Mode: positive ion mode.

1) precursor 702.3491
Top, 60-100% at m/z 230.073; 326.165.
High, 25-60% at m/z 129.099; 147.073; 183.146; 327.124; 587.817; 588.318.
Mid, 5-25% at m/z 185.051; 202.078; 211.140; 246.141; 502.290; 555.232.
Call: No annotation. Retention 3.6 min.

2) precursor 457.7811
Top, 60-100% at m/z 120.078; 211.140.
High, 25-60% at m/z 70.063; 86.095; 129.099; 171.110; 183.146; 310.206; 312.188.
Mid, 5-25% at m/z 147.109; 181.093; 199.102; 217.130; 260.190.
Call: By mass alone: 86.095 C5H12N+. Retention 3.6 min.

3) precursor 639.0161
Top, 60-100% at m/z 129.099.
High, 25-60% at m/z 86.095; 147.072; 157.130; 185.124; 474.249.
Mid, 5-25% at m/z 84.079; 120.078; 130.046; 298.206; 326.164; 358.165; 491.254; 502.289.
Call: By mass alone: 86.095 C5H12N+, 84.079 C5H10N+. Retention 3.7 min.

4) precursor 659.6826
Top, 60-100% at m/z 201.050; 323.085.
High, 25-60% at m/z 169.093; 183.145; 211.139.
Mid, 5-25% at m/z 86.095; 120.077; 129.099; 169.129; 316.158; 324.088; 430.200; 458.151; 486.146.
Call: By mass alone: 86.095 C5H12N+. Retention 3.7 min.

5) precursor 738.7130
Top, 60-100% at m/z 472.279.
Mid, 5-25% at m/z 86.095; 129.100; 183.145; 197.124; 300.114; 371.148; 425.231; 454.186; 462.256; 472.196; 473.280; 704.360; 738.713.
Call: By mass alone: 86.095 C5H12N+. Retention 3.7 min.

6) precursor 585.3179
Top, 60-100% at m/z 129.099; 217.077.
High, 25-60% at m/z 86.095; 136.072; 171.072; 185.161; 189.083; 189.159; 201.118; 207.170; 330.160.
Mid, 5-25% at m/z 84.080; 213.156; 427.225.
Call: By mass alone: 84.080 C5H10N+. Retention 3.7 min.

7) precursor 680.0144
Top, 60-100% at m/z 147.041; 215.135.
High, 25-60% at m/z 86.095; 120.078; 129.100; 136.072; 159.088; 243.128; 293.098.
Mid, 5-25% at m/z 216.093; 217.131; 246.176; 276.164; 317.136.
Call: Unknown. Retention 3.7 min.

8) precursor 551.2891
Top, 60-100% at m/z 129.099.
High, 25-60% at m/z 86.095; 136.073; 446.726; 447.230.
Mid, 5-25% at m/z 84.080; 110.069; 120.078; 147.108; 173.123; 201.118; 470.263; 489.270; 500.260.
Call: By mass alone: 84.080 C5H10N+. Retention 3.7 min.

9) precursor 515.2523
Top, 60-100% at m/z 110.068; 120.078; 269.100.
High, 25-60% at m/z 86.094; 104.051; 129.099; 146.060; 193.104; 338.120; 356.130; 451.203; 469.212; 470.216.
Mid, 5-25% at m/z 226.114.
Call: No annotation. Retention 3.7 min.

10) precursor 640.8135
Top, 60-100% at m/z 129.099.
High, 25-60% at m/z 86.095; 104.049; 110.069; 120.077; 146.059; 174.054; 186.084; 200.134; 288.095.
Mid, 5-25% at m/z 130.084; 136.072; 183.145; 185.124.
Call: By mass alone: 104.049 C7H6N+. Retention 3.7 min.

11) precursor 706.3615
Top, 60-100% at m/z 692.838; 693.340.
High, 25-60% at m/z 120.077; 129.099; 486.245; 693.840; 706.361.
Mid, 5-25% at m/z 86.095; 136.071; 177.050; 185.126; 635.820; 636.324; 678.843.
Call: Unknown. Retention 3.8 min.

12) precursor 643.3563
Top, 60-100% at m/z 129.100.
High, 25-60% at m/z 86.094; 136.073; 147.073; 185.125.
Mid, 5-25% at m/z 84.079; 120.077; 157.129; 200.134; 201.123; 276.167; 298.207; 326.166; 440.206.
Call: By mass alone: 84.079 C5H10N+. Retention 3.8 min.

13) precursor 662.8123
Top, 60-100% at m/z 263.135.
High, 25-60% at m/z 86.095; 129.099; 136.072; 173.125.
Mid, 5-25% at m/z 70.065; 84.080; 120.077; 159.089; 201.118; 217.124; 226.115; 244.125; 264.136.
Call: By mass alone: 84.080 C5H10N+, 70.065 C4H8N+. Retention 3.8 min.

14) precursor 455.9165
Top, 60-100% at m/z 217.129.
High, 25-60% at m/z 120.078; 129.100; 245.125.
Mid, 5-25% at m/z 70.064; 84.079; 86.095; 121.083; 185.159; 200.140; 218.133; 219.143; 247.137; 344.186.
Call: By mass alone: 86.095 C5H12N+, 84.079 C5H10N+, 70.064 C4H8N+. Retention 3.8 min.

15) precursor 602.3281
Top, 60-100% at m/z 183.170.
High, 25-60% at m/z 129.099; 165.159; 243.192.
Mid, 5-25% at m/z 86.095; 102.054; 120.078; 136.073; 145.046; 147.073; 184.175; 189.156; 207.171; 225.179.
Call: By mass alone: 102.054 C4H8NO2+, 86.095 C5H12N+. Retention 3.8 min.

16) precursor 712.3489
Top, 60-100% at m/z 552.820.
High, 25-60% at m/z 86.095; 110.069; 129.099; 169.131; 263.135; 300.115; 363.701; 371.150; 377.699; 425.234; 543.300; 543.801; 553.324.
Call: By mass alone: 86.095 C5H12N+. Retention 3.9 min.

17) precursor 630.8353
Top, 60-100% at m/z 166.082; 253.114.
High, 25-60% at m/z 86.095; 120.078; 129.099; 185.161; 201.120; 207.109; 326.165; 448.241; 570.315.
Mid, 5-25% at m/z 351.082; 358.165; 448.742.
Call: By mass alone: 86.095 C5H12N+. Retention 3.9 min.

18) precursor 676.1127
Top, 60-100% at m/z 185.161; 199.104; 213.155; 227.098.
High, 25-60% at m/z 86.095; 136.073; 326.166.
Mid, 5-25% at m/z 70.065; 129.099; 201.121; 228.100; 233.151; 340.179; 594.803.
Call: By mass alone: 86.095 C5H12N+, 70.065 C4H8N+. Retention 3.9 min.

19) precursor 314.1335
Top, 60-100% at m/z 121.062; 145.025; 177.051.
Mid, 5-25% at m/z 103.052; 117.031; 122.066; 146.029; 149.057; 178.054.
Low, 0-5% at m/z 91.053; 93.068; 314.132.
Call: Formula candidates: C13H20N3O6+, score 0.28. Retention 3.9 min.

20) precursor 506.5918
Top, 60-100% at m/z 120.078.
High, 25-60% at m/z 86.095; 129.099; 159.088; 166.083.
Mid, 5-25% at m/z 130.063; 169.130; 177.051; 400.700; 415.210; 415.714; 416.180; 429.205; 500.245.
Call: By mass alone: 86.095 C5H12N+. Retention 3.9 min.

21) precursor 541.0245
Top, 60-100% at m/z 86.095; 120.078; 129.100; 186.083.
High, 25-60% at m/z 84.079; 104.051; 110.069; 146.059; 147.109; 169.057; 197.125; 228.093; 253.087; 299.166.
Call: By mass alone: 86.095 C5H12N+. Retention 3.9 min.

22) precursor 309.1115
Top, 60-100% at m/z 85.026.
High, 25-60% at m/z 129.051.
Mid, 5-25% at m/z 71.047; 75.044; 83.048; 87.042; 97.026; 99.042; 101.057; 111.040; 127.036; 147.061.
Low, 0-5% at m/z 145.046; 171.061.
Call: Best ion formula, uncertain: C19H17O4+. Possibly formed in the source. Much of the strong signal is not assigned to this ion. Retention 4.0 min.

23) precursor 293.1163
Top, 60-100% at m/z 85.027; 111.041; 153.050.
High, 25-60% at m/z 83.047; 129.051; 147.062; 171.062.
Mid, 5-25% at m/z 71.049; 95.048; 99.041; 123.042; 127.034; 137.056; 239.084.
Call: Neutral losses: 3 H2O to 239.084. Retention 4.0 min.

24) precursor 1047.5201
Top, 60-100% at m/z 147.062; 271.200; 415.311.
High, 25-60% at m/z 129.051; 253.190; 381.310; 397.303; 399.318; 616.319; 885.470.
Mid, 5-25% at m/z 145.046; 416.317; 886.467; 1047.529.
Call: Neutral losses: C6H10O5 to 885.470. Retention 4.1 min.

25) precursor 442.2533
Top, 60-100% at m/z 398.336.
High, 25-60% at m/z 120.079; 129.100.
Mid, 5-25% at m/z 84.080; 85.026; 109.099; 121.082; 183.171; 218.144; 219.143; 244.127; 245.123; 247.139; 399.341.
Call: By mass alone: 84.080 C5H10N+. Retention 4.1 min.

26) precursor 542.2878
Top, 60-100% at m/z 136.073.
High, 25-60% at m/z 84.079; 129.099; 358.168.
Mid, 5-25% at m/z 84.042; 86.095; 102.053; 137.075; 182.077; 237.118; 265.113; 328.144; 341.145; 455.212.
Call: By mass alone: 86.095 C5H12N+, 84.079 C5H10N+. Retention 4.1 min.

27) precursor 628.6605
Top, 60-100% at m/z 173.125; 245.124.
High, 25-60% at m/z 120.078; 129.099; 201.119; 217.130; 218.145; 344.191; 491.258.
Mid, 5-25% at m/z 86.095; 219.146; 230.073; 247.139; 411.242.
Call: By mass alone: 86.095 C5H12N+. Retention 4.2 min.

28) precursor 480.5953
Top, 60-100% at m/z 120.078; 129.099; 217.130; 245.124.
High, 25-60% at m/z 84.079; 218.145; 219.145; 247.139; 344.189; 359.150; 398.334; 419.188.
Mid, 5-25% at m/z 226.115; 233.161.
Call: By mass alone: 84.079 C5H10N+. Retention 4.2 min.

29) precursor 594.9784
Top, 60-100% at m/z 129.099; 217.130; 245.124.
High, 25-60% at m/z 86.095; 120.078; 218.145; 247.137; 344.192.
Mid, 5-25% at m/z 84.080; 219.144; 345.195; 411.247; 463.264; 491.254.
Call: By mass alone: 86.095 C5H12N+, 84.080 C5H10N+. Retention 4.2 min.

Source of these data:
Organism: Solanum tuberosum
Mass spectrometer: maXis
Study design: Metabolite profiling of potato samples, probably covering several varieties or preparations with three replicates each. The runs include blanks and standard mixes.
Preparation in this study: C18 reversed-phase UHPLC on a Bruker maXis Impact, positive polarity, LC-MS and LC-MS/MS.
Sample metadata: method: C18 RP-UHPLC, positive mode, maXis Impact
Project: Food potato 2018
